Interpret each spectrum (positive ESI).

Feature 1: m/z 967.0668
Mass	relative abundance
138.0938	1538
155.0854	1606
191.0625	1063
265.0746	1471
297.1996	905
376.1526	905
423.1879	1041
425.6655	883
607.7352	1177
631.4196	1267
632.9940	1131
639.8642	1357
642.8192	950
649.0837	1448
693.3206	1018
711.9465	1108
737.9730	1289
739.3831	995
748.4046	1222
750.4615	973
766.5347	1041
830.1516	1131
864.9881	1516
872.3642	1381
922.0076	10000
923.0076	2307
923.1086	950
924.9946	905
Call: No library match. No confident formula. Neutral losses: C2H7N to 922.0076. Small ions: 155.0854 C12H11+. Retention time: 69 s.

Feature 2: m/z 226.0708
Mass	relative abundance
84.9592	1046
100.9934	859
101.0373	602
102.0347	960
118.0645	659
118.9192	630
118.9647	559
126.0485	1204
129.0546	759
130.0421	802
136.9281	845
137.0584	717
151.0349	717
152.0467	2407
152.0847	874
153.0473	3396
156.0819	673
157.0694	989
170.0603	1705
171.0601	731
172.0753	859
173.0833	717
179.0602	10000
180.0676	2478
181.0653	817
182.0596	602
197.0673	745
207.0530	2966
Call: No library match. No confident formula. Small ions: 118.0645 C8H8N+, 102.0347 C7H4N+. Retention time: 256 s.

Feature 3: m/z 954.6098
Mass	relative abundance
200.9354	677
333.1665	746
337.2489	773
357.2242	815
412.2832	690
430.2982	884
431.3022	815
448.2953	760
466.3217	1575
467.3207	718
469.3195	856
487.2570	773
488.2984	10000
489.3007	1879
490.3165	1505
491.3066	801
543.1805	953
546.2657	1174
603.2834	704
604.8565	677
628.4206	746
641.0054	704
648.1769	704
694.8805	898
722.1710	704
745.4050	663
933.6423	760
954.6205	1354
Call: Best ion formula, uncertain: C52H86N2NaO12+. What was isolated is the M+1 isotope of that ion. Retention time: 306 s.

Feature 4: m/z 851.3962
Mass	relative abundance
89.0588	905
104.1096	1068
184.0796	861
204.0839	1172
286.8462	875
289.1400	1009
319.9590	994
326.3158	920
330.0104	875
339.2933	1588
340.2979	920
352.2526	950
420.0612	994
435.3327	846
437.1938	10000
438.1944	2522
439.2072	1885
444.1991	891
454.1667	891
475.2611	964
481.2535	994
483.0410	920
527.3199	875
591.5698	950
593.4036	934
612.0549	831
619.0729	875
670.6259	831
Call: Best ion formula, uncertain: C48H60NaO12+. This scan alone may not settle the call. Retention time: 399 s.
Assigned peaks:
289.1400: C15H22NaO4+
435.3327: C23H47O7+

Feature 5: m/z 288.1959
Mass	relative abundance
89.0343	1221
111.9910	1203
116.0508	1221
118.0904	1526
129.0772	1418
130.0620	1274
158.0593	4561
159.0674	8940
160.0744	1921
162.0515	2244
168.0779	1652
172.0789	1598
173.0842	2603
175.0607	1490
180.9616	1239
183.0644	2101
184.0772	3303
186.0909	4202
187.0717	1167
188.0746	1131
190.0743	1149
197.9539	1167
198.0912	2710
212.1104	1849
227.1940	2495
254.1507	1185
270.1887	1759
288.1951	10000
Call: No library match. Formula candidates: C18H26NO2+ (score 0.67, explains 29%). If right, neutral C18H25NO2, [M+H]+. Assuming C18H26NO2+: main product ions: 186.0909 C12H12NO+, 158.0593 C10H8NO+. Retention time: 369 s.

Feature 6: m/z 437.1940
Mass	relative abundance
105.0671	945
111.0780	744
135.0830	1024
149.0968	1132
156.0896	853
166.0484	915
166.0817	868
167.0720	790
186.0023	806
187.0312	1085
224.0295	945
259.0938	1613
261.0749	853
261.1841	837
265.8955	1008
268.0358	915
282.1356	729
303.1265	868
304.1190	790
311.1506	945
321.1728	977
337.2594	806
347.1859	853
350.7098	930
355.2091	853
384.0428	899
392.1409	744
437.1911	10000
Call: Best ion formula, uncertain: C24H30NaO6+. This scan alone may not settle the call. Retention time: 355 s.

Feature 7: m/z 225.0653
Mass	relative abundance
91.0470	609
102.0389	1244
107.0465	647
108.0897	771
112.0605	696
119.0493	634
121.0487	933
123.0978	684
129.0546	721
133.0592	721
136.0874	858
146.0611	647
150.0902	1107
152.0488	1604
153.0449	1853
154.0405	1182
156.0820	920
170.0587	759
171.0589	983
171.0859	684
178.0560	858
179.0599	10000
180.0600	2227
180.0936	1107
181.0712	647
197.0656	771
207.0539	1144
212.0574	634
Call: [M+H]+ of C13H8N2O2; best candidate, uncertain: phenazine-1-carboxylic acid, O=C(O)c1cccc2nc3ccccc3nc12. Class: Diazanaphthalenes. Retention time: 252 s.
Assigned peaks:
152.0488: C11H6N+ loss of C2H3NO2
154.0405: C11H6O+•
170.0587: C11H8NO+ loss of C2HNO
179.0599: C12H7N2+ loss of CH2O2
207.0539: C13H7N2O+ loss of H2O
Candidates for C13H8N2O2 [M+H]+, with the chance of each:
phenazine-1-carboxylic acid, O=C(O)c1cccc2nc3ccccc3nc12 57%
phenazine-2-carboxylic acid, O=C(O)c1ccc2nc3ccccc3nc2c1 3%
not listed 40%

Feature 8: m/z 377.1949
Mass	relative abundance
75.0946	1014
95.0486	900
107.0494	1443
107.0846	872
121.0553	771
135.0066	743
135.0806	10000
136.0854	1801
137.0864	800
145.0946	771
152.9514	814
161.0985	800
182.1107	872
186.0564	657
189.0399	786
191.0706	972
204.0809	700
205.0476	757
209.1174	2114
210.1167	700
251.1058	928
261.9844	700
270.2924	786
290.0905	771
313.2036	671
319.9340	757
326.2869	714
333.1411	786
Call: [M+H]+ of C21H28O6, probably Bisphenol A bis(2,3-dihydroxypropyl) ether, CC(C)(c1ccc(OCC(O)CO)cc1)c1ccc(OCC(O)CO)cc1. Retention time: 277 s.
Assigned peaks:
95.0486: C6H7O+
107.0494: C7H7O+
107.0846: C8H11+
135.0806: C9H11O+
189.0399: C7H9O6+ loss of C14H20
191.0706: C11H11O3+ loss of C10H18O3
209.1174: C12H17O3+ from *C(C)(C)c1ccc(OCC(O)CO)cc1
Candidates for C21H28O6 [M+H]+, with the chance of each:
Bisphenol A bis(2,3-dihydroxypropyl) ether, CC(C)(c1ccc(OCC(O)CO)cc1)c1ccc(OCC(O)CO)cc1 83%
CC(C)(c1ccc(OCCOCO)cc1)c1ccc(OCCOCO)cc1 5%
not listed 12%

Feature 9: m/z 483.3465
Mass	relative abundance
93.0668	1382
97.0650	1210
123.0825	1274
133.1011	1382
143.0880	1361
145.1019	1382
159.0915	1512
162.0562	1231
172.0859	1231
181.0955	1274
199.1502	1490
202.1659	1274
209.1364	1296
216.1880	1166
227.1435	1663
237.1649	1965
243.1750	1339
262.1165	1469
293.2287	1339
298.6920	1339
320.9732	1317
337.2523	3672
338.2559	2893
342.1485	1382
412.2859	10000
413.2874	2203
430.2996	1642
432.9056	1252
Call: [M+NH4]+ of C26H43NO6; probably glycocholic acid, CC(CCC(=O)NCC(=O)O)C1CCC2C3C(O)CC4CC(O)CCC4(C)C3CC(O)C12C or a near isomer. Class: Steroids and steroid derivatives. This scan alone may not settle the call. Retention time: 274 s.
Assigned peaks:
93.0668: C2H9N2O2+
97.0650: C6H9O+
133.1011: C10H13+
145.1019: C11H13+
159.0915: C10H11N2+
216.1880: C16H24+•
227.1435: C16H19O+
237.1649: C18H21+
243.1750: C17H23O+
337.2523: C24H33O+ loss of C2H14N2O5
338.2559: C19H34N2O3+•
412.2859: C26H38NO3+ loss of H9NO3
Candidates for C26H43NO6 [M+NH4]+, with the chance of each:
glycocholic acid, CC(CCC(=O)NCC(=O)O)C1CCC2C3C(O)CC4CC(O)CCC4(C)C3CC(O)C12C 23%
CC(CCC(=O)NCC(=O)O)C1CCC2C3CC(O)C4CC(O)CCC4(C)C3CC(O)C12C 11%
glycohyocholic acid, CC(CCC(=O)NCC(=O)O)C1CCC2C3C(O)C(O)C4CC(O)CCC4(C)C3CCC12C 4%
CC(CCC(=O)NCC(=O)O)C1CCC2C3CC(O)C4C(O)CCCC4(C)C3CC(O)C12C 3%
not listed 59%

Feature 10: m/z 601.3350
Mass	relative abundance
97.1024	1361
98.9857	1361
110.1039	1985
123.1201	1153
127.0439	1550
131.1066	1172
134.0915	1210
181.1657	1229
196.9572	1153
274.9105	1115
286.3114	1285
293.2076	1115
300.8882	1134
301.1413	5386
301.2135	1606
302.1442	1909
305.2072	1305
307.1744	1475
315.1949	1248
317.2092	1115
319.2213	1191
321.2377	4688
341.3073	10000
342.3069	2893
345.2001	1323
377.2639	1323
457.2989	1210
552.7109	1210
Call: Composition C27H54O12P+; not identified further. This scan alone may not settle the call. Retention time: 431 s.

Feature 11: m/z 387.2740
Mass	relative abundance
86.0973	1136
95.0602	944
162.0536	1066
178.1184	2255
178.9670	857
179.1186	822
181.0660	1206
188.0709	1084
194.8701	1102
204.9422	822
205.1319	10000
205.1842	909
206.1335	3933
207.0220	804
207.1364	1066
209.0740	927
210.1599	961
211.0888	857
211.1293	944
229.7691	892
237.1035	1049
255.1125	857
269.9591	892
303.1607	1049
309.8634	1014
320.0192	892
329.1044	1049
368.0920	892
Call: Best ion formula, uncertain: C20H36N4NaO2+. This scan alone may not settle the call. Retention time: 244 s.
Assigned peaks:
86.0973: C5H12N+
95.0602: C5H7N2+
179.1186: C10H15N2O+
188.0709: C11H10NO2+ loss of C9H26N3Na
205.1319: C10H18N2NaO+ loss of C10H18N2O
210.1599: C11H20N3O+ loss of C9H16NNaO

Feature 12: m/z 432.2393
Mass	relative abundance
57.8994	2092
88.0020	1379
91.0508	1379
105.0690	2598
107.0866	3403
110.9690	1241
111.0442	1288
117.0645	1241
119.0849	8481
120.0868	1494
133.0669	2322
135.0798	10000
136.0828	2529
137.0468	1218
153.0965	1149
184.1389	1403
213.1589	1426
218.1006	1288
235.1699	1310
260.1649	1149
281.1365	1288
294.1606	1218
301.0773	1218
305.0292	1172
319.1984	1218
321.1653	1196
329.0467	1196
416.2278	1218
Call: Best ion formula, uncertain: C24H34NO6+. Retention time: 333 s.

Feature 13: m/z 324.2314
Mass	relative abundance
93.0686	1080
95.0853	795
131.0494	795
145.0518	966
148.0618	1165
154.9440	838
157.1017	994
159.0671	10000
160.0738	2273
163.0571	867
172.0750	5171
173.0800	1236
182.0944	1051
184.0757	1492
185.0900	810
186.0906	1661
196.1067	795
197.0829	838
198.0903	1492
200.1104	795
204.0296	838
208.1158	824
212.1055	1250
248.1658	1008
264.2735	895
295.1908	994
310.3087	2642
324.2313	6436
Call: Best ion formula, uncertain: C22H30NO+. Retention time: 413 s.
Assigned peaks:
95.0853: C7H11+
131.0494: C9H7O+ loss of C13H23N
157.1017: C12H13+ loss of C10H17NO
159.0671: C10H9NO+•
172.0750: C11H10NO+ loss of C11H20
184.0757: C12H10NO+ loss of C10H20
186.0906: C12H12NO+ loss of C10H18
198.0903: C13H12NO+ loss of C9H18
212.1055: C14H14NO+ loss of C8H16
324.2313: C22H30NO+ (precursor)

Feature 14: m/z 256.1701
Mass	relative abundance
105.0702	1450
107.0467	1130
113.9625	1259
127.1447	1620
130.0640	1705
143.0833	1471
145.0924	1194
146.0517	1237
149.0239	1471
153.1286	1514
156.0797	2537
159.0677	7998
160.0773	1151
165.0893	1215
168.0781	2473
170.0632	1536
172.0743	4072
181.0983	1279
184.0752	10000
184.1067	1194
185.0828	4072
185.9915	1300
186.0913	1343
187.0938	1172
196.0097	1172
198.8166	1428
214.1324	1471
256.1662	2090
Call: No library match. No confident formula. Small ions: 105.0702 C8H9+. Retention time: 349 s.

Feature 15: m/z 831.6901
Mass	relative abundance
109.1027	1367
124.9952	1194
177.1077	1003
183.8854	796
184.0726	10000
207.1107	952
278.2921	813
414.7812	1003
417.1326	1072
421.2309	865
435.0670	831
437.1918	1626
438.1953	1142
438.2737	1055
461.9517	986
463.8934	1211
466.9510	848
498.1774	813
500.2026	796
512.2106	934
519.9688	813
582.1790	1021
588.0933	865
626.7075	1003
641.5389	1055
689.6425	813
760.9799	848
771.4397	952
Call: A weak lead: SM 42:0;O4, C47H97N2O8P, [M+H-H2O]+. This scan alone may not settle the call. Retention time: 368 s.
Assigned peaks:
184.0726: C5H15NO4P+
641.5389: C37H74N2O4P+ loss of C10H22O3

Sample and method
Study organism: Pseudomonas aeruginosa group
Acquired on: maXis
Material: sputum culture in artificial CF medium
Setting: pH 5
Health: cystic fibrosis
Dataset: WinCF pH Experiments
MassIVE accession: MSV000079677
